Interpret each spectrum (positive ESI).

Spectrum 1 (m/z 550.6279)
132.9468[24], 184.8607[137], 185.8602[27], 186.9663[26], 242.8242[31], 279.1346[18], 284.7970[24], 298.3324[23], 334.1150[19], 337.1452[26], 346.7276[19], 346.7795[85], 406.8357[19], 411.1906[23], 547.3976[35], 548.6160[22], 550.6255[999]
Likely inorganic or metal-containing ion. Eluted at 439 s.

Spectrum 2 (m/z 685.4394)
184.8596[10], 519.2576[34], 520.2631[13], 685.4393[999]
Best ion formula, uncertain: C42H63NaO4P+. This ion alone may not settle the call. Eluted at 444 s.

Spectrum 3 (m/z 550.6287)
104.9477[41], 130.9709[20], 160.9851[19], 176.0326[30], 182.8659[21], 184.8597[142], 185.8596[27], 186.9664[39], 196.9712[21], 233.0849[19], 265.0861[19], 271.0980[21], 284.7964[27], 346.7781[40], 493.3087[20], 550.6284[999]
Likely inorganic or metal-containing ion. Eluted at 438 s.

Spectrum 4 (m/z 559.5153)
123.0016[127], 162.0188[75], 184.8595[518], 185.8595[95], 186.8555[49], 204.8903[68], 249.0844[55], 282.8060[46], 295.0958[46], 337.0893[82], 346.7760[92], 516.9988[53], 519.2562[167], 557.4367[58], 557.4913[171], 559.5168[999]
Likely inorganic or metal-containing ion. A better scan would help confirm this. Eluted at 434 s.

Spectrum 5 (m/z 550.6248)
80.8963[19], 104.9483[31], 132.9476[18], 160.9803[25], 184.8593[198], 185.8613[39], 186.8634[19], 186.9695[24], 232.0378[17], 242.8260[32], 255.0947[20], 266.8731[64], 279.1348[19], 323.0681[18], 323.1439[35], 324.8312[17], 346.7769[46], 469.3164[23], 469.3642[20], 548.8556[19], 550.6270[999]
Likely inorganic or metal-containing ion. Eluted at 436 s.

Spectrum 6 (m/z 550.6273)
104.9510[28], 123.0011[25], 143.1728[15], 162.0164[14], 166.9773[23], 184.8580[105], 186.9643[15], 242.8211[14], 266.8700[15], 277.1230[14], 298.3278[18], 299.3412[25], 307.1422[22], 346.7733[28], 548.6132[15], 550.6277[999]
Likely inorganic or metal-containing ion. A better scan would help confirm this. Eluted at 447 s.

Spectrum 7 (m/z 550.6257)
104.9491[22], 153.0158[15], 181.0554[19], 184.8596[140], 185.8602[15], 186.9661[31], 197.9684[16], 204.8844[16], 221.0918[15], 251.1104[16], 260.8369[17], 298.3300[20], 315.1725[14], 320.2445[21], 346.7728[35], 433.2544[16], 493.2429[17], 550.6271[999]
Likely inorganic or metal-containing ion. A better scan would help confirm this. Eluted at 449 s.

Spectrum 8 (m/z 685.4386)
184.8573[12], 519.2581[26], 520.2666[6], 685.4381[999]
Best ion formula, uncertain: C42H63NaO4P+. This ion alone may not settle the call. Eluted at 439 s.

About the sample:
Mass spectrometer: impact HD
Extract: 50% methanol-water
Medium: diluted BHI
Time: 48 h
Setting: anaerobic
Treatment: coffee extract
Run type: medium control
Title: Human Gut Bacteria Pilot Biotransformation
